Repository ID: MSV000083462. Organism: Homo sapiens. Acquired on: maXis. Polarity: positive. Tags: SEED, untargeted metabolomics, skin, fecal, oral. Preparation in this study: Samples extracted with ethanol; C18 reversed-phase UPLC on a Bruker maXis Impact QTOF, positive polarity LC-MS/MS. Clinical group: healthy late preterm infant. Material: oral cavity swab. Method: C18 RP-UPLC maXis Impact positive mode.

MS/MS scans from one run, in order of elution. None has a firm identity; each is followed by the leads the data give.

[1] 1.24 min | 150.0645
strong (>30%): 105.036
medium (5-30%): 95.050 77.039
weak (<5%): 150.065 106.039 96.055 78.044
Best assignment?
Ion formula probably C7H8N3O+. This scan alone may not settle the call. Some main peaks are unassigned, so the spectrum may be mixed.

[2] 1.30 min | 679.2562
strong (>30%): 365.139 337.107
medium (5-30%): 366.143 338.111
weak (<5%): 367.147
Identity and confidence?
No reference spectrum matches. Formula candidates: C28H43N2O17+, score 0.08.

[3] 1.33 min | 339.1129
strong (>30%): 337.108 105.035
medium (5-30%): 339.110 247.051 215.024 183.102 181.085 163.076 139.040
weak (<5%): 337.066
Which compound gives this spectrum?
[M+Na]+ of C18H18O5; best candidate, uncertain: Diethylene glycol dibenzoate, O=C(OCCOCCOC(=O)c1ccccc1)c1ccccc1. The selected precursor is its M+2 isotope peak. (p = 0.63)

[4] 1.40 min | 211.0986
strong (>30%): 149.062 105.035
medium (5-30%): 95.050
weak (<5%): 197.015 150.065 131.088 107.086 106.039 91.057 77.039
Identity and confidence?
Likely 2-(2-Hydroxyethoxy)ethyl benzoate, O=C(OCCOCCO)c1ccccc1 (C11H14O4, [M+H]+). Likely class: Benzene and substituted derivatives. (p = 0.74).
Ranked candidates for C11H14O4 [M+H]+: 2-(2-Hydroxyethoxy)ethyl benzoate, O=C(OCCOCCO)c1ccccc1: 0.74; not listed: 0.26
Peak assignments: 95.050 C6H7O+; 105.035 C7H5O+ benzoyl

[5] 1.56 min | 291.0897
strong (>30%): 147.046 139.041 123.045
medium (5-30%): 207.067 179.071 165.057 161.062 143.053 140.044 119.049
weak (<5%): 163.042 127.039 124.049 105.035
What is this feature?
Likely epicatechin, Oc1cc(O)c2c(c1)OC(c1ccc(O)c(O)c1)C(O)C2 (C15H14O6, [M+H]+). Likely class: Flavonoids. (p = 0.82).
Ranked candidates for C15H14O6 [M+H]+: epicatechin, Oc1cc(O)c2c(c1)OC(c1ccc(O)c(O)c1)C(O)C2: 0.82; not listed: 0.18
Peak assignments: 119.049 C8H7O+; 123.045 C7H7O2+; 139.041 C7H7O3+; 147.046 C9H7O2+; 161.062 C10H9O2+; 165.057 C9H9O3+; 179.071 C10H11O3+; 207.067 C11H11O4+ (C4H4O2 lost)

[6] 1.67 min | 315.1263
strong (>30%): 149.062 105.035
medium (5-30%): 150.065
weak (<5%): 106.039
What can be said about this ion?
Likely Diethylene glycol dibenzoate, O=C(OCCOCCOC(=O)c1ccccc1)c1ccccc1 or a close isomer (C18H18O5, [M+H]+). (p = 0.89).
Ranked candidates for C18H18O5 [M+H]+: Diethylene glycol dibenzoate, O=C(OCCOCCOC(=O)c1ccccc1)c1ccccc1: 0.48; not listed: 0.52
Peak assignments: 105.035 C7H5O+; 149.062 C9H9O2+

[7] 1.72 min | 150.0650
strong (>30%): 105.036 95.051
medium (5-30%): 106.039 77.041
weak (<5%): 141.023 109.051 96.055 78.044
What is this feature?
Ion formula probably C9H9O2+. The selected precursor is its M+1 isotope peak.

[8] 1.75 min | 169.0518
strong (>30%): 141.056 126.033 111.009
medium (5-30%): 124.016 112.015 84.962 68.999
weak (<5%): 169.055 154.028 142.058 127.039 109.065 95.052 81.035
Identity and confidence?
[M+H]+ of C8H8O4; best candidate, uncertain: 2,6-Dimethoxyquinone, COC1=CC(=O)C=C(OC)C1=O. Likely class: Organooxygen compounds. (p = 0.60).
Ranked candidates for C8H8O4 [M+H]+: 2,6-Dimethoxyquinone, COC1=CC(=O)C=C(OC)C1=O: 0.60; 2,5-Dimethoxy-1,4-benzoquinone, COC1=CC(=O)C(OC)=CC1=O: 0.14; 4,5-dimethoxycyclohexa-3,5-diene-1,2-dione, COC1=CC(=O)C(=O)C=C1OC: 0.05; 3,5-dimethoxycyclohexa-3,5-diene-1,2-dione, COC1=CC(=O)C(=O)C(OC)=C1: 0.04; not listed: 0.17
Peak assignments: 111.009 C5H3O3+ (C3H6O lost); 141.056 C7H9O3+ (CO lost)

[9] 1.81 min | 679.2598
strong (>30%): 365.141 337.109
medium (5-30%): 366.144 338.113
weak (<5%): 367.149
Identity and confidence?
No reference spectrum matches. Formula candidates: C33H43O15+, score 0.50.

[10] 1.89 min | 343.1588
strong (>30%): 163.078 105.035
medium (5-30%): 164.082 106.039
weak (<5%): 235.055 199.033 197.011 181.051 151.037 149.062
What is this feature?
Ion formula probably C20H23O5+. This scan alone may not settle the call.

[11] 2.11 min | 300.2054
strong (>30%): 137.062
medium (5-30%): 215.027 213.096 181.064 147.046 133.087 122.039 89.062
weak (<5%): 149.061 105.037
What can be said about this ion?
Ion formula probably C12H30NO7+. This scan alone may not settle the call. Some main peaks are unassigned, so the spectrum may be mixed.

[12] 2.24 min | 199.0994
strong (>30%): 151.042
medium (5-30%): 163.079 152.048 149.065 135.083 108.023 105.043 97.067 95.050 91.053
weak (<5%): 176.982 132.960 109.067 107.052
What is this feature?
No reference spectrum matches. Formula candidates: C11H11N4+, score 0.16.

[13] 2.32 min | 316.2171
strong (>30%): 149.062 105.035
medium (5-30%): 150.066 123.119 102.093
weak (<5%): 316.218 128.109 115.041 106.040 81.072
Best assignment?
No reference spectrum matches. No confident formula. Low-mass fragments fit 123.119 C9H15+, 102.093 C5H12NO+.

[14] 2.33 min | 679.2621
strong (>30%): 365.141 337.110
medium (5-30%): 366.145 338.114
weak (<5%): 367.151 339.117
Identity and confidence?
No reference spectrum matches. Formula candidates: C33H43O15+, score 0.38.

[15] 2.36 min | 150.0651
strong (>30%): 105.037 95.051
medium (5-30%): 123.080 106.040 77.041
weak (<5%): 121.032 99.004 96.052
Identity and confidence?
Ion formula probably C7H8N3O+. This scan alone may not settle the call. Some main peaks are unassigned, so the spectrum may be mixed.
